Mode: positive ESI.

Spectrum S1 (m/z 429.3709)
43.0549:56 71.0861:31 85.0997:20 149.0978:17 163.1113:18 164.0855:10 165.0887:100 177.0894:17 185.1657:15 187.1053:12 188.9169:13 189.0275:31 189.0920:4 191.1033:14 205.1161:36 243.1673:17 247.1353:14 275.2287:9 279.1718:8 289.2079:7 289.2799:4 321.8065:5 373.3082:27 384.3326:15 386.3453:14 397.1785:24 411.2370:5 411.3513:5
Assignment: Ion formula C29H49O2+; adduct and structure open. Much of the strong signal is not assigned to this ion.

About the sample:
Source: Homo sapiens
MS platform: 6545 Q-TOF LC/MS
Project: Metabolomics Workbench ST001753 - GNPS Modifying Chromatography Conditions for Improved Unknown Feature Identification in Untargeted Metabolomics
